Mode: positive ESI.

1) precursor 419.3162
149.023 = 100% "C8H5O3+"
85.102 = 37% "C6H13+"
297.217 = 14%
167.034 = 3%
374.269 = 3%
121.065 = 3%
127.148 = 2%
Assignment: Tentatively Diisononyl phthalate, CC(C)CCCCCCOC(=O)c1ccccc1C(=O)OCCCCCCC(C)C or a related isomer (C26H42O4, [M+H]+). A better scan would help confirm this. Retention 6.9 min.
Possible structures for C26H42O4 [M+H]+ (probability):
- Diisononyl phthalate, CC(C)CCCCCCOC(=O)c1ccccc1C(=O)OCCCCCCC(C)C: 0.58
- Bis(3,5,5-trimethylhexyl) phthalate, CC(CCOC(=O)c1ccccc1C(=O)OCCC(C)CC(C)(C)C)CC(C)(C)C: 0.03
- something else: 0.39

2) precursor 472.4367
87.045 = 100% "C4H7O2+"
427.280 = 93%
283.263 = 83% "C18H35O2+"
216.123 = 23%
95.086 = 9% "C7H11+"
309.279 = 8%
109.102 = 8% "C8H13+"
131.070 = 8% "C6H11O3+"
412.341 = 7%
174.055 = 7%
Assignment: Best ion formula, uncertain: C28H58NO4+. Retention 6.9 min.

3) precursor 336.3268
89.060 = 100%
95.086 = 83% "C7H11+"
81.070 = 75% "C6H9+"
151.096 = 73%
319.301 = 63% "C22H39O+"
109.101 = 56% "C8H13+"
83.086 = 52% "C6H11+"
97.102 = 46% "C7H13+"
301.289 = 42% "C22H37+"
123.117 = 32% "C9H15+"
Assignment: Best ion formula, uncertain: C22H42NO+. Retention 7.0 min.

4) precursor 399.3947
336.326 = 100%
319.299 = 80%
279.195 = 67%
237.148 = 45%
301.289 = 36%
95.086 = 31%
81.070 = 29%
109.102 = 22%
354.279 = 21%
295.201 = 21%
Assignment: By mass alone: 109.102 C8H13+, 95.086 C7H11+, 81.070 C6H9+. Retention 7.0 min.

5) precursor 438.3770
89.060 = 100%
325.321 = 74%
133.086 = 71%
239.149 = 51% "C10H23O6+"
421.352 = 35% "C23H49O6+"
280.300 = 27%
85.102 = 26% "C6H13+"
315.082 = 13%
177.112 = 11%
149.023 = 11%
Assignment: Likely formula C23H48O6 ([M+NH4]+, ion C23H52NO6+). A better scan would help confirm this. Retention 7.0 min.
Possible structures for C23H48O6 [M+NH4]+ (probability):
- 2-[2-[2-[2-(2-tridecoxyethoxy)ethoxy]ethoxy]ethoxy]ethanol, CCCCCCCCCCCCCOCCOCCOCCOCCOCCO: 0.24
- something else: 0.76

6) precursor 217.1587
129.070 = 100% "C10H9+"
147.080 = 20% "C10H11O+"
91.055 = 18% "C7H7+"
217.159 = 13% "C15H21O+ (precursor)"
143.086 = 10% "C11H11+"
117.070 = 9% "C9H9+"
131.086 = 5% "C10H11+"
80.948 = 5%
105.070 = 4%
95.086 = 4%
Assignment: Tentatively alpha-hexylcinnamaldehyde, CCCCCCC(C=O)=Cc1ccccc1 or a related isomer (C15H20O, [M+H]+). Class: Cinnamaldehydes. Retention 7.0 min.
Possible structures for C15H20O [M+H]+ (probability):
- alpha-hexylcinnamaldehyde, CCCCCCC(C=O)=Cc1ccccc1: 0.46
- something else: 0.54

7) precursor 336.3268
89.060 = 100%
151.096 = 70%
95.086 = 52% "C7H11+"
81.070 = 46% "C6H9+"
319.301 = 40% "C22H39O+"
109.101 = 32% "C8H13+"
83.086 = 29% "C6H11+"
301.289 = 28% "C22H37+"
133.086 = 25%
97.102 = 25% "C7H13+"
Assignment: Best ion formula, uncertain: C22H42NO+. Retention 7.1 min.

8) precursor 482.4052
89.060 = 100%
133.086 = 67%
283.175 = 49% "C12H27O7+"
177.112 = 21%
465.378 = 14% "C25H53O7+"
85.102 = 12% "C6H13+"
128.071 = 8%
441.295 = 7%
239.148 = 4% "C10H23O6+"
195.122 = 3%
Assignment: Likely formula C25H52O7 ([M+NH4]+, ion C25H56NO7+). Retention 7.1 min.
Possible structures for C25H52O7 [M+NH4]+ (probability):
- CCCCCCCCCCCCCOCCOCCOCCOCCOCCOCCO: 0.27
- CCCCCCCCCCCC(C)OCCOCCOCCOCCOCCOCCO (in silico): 0.08
- something else: 0.65

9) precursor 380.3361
89.060 = 100%
363.311 = 49% "C20H43O5+"
133.086 = 48%
251.047 = 45%
195.123 = 38% "C8H19O5+"
85.102 = 16% "C6H13+"
177.112 = 10%
362.266 = 8%
107.071 = 8% "C4H11O3+"
257.248 = 5%
Assignment: [M+NH4]+ of C20H42O5; probably 3,6,9,12-Tetraoxatetracosan-1-ol, CCCCCCCCCCCCOCCOCCOCCOCCO or a near isomer. Class: Organooxygen compounds. Retention 7.1 min.
Possible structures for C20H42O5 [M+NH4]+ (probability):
- 3,6,9,12-Tetraoxatetracosan-1-ol, CCCCCCCCCCCCOCCOCCOCCOCCO: 0.71
- 2-[2-[2-[2-(5-methylundecoxy)ethoxy]ethoxy]ethoxy]ethanol, CCCCCCC(C)CCCCOCCOCCOCCOCCO: 0.03
- something else: 0.26

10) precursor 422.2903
127.112 = 100% "C8H15O+"
149.023 = 48% "C8H5O3+"
109.101 = 45% "C8H13+"
99.081 = 19% "C6H11O+"
345.191 = 10%
113.096 = 9% "C7H13O+"
351.305 = 7%
83.086 = 5% "C6H11+"
377.218 = 5%
85.102 = 5% "C6H13+"
Assignment: Best ion formula, uncertain: C24H40NO5+. Retention 7.1 min.

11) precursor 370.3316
106.087 = 100% "C4H12NO2+"
88.076 = 45% "C4H10NO+"
370.331 = 20% "C22H44NO3+ (precursor)"
309.278 = 13% "C20H37O2+"
352.320 = 4%
Assignment: Probably FA 18:1 amide of diethanolamine, C22H43NO3, as [M+H]+. Retention 7.1 min.

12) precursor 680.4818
495.266 = 100% "C30H40O4P+"
439.203 = 57% "C26H32O4P+"
551.328 = 53% "C34H48O4P+"
607.391 = 51% "C38H56O4P+"
663.454 = 37% "C42H64O4P+"
383.140 = 29% "C22H24O4P+"
327.077 = 14% "C18H16O4P+"
149.023 = 3%
89.060 = 3%
133.086 = 2%
Assignment: [M+NH4]+ of C42H63O4P, probably Tris(2,4-di-tert-butylphenyl)phosphate, CC(C)(C)c1ccc(OP(=O)(Oc2ccc(C(C)(C)C)cc2C(C)(C)C)Oc2ccc(C(C)(C)C)cc2C(C)(C)C)c(C(C)(C)C)c1. Class: Organic phosphoric acids and derivatives. Retention 7.1 min.
Possible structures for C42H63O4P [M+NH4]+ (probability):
- Tris(2,4-di-tert-butylphenyl)phosphate, CC(C)(C)c1ccc(OP(=O)(Oc2ccc(C(C)(C)C)cc2C(C)(C)C)Oc2ccc(C(C)(C)C)cc2C(C)(C)C)c(C(C)(C)C)c1: 0.75
- something else: 0.25

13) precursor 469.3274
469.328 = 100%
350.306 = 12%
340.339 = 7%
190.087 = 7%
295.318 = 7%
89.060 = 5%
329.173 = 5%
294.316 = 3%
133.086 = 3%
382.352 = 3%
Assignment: Best ion formula, uncertain: C28H46NaO4+. A better scan would help confirm this. Retention 7.1 min.

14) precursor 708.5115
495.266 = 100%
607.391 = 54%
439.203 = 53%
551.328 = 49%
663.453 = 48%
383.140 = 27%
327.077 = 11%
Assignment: Ranked ion formulas (unconfirmed): C44H71NO4P+, score 0.12. Precursor loses C2H7N to 663.453. Retention 7.1 min.

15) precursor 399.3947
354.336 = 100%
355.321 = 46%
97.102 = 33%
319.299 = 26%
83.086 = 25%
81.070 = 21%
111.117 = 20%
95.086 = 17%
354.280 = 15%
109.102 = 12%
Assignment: Precursor loses C2H7N to 354.336. By mass alone: 111.117 C8H15+, 109.102 C8H13+, 97.102 C7H13+, 95.086 C7H11+, 83.086 C6H11+, 81.070 C6H9+. Retention 7.2 min.

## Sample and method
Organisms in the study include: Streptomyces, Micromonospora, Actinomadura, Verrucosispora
Mass spectrometer: Q Exactive
This injection: strain: PTE-029; material: bacterial culture crude extract; medium: medium A1; method: Q Exactive, C18, positive mode; extract: ethyl acetate; time: 7 days
Title: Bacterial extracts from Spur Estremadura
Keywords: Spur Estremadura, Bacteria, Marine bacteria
